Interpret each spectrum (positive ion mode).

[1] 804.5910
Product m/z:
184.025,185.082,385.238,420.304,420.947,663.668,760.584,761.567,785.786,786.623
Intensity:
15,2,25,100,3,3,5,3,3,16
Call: The ion is C47H83NO7P+. Class: Glycerophospholipids. A better scan would help confirm this. RT = 1375 s.
Annotated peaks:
  385.238 C24H33O4+

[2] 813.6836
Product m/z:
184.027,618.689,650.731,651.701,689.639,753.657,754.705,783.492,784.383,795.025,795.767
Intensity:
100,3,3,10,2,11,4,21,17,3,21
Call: Tentative composition C47H94N2O6P+. A better scan would help confirm this. RT = 1432 s

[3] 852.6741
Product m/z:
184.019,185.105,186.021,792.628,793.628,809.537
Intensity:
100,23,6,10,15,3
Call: Tentative composition C50H93NO7P+. The selected precursor is its M+2 isotope peak. RT = 1380 s

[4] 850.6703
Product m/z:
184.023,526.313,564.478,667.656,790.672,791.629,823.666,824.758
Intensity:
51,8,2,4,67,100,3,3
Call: Tentative composition C50H93NO7P+. A better scan would help confirm this. RT = 1435 s

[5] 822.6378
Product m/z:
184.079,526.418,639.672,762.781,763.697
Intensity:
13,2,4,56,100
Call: Tentative composition C48H89NO7P+. Much of the strong signal is not assigned to this ion. RT = 1373 s

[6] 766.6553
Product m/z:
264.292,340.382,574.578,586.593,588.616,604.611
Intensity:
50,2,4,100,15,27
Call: Likely formula C46H89NO8 ([M+H-H2O]+, ion C46H88NO7+). A better scan would help confirm this. RT = 1417 s.
Annotated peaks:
  586.593 C40H76NO+ loss of C6H12O6

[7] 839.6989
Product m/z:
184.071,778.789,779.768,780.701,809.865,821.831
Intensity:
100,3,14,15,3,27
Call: Tentative composition C49H96N2O6P+. A better scan would help confirm this. Much of the strong signal is not assigned to this ion. RT = 1404 s

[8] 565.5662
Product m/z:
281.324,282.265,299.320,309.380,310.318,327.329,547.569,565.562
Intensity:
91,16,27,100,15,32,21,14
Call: Tentative composition C36H73N2O2+. A better scan would help confirm this. Much of the strong signal is not assigned to this ion. RT = 1376 s

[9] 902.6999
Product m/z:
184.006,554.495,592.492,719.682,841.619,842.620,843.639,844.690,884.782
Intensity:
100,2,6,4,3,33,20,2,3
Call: Tentative composition C54H97NO7P+. A better scan would help confirm this. RT = 1421 s

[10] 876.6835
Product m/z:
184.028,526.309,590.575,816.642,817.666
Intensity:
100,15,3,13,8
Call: Tentative composition C52H95NO7P+. A better scan would help confirm this. RT = 1426 s.
Annotated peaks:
  184.028 C8H9O3P+•
  816.642 C50H89O6P+•

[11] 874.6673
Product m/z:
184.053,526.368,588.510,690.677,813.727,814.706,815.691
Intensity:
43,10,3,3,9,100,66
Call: Tentative composition C52H93NO7P+. A better scan would help confirm this. Much of the strong signal is not assigned to this ion. RT = 1379 s

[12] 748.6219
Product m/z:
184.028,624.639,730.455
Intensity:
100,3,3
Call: Tentative composition C42H87NO7P+. RT = 1380 s.
Annotated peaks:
  184.028 C8H9O3P+•

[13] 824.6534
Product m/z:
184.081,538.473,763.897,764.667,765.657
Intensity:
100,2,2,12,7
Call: Tentative composition C48H91NO7P+. A better scan would help confirm this. RT = 1382 s

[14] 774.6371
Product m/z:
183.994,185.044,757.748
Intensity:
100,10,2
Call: Tentative composition C44H89NO7P+. RT = 1383 s

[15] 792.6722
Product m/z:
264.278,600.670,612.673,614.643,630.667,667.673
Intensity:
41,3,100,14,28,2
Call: The ion is C48H90NO7+. A better scan would help confirm this. RT = 1413 s

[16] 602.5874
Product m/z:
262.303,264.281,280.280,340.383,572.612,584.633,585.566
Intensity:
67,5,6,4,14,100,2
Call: The ion is C40H76NO2+. A better scan would help confirm this. Much of the strong signal is not assigned to this ion. RT = 1428 s

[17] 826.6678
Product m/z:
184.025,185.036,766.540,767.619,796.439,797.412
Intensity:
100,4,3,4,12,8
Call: Tentative composition C48H93NO7P+. A better scan would help confirm this. RT = 1392 s

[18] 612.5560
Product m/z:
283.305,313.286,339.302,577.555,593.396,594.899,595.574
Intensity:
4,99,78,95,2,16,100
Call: The ion is C37H74NO5+. A better scan would help confirm this. Much of the strong signal is not assigned to this ion. RT = 1402 s

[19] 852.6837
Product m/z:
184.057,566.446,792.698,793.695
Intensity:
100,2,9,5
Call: Tentative composition C50H95NO7P+. A better scan would help confirm this. RT = 1441 s

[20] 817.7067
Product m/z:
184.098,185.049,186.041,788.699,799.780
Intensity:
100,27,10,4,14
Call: Tentative composition C47H96N2O6P+. The selected precursor is its M+2 isotope peak. RT = 1417 s

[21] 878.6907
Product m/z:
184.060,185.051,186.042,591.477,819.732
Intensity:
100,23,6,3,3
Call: A weak lead: PC O-44:6, C52H94NO7P, [M+H]+. The selected precursor is its M+2 isotope peak. RT = 1389 s

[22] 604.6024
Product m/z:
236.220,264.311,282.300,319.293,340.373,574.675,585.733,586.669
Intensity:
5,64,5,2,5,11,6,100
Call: The ion is C40H78NO2+. A better scan would help confirm this. Much of the strong signal is not assigned to this ion. RT = 1418 s

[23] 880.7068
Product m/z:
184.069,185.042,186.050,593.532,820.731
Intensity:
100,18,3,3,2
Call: Tentative composition C52H97NO7P+. The selected precursor is its M+2 isotope peak. RT = 1437 s

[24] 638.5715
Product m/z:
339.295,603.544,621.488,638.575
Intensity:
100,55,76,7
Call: Tentative composition C39H76NO5+. RT = 1406 s

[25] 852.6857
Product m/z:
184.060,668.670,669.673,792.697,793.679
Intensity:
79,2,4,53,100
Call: Tentative composition C50H95NO7P+. A better scan would help confirm this. RT = 1400 s.
Annotated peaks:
  184.060 C8H10NO4+

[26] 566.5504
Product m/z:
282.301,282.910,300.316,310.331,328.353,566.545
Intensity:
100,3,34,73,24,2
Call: Tentative composition C36H72NO3+. A better scan would help confirm this. Much of the strong signal is not assigned to this ion. RT = 1415 s

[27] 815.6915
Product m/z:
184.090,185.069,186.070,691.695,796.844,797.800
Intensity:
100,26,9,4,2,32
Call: Tentative composition C47H94N2O6P+. The selected precursor is its M+2 isotope peak. RT = 1386 s

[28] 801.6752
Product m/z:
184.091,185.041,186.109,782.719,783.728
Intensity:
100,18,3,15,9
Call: Tentative composition C46H92N2O6P+. The selected precursor is its M+2 isotope peak. RT = 1375 s

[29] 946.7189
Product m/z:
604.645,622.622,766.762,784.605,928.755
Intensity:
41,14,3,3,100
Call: Tentative composition C52H100NO13+. Much of the strong signal is not assigned to this ion. RT = 1390 s

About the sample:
Acquired on: LTQ Velos ETD
Sample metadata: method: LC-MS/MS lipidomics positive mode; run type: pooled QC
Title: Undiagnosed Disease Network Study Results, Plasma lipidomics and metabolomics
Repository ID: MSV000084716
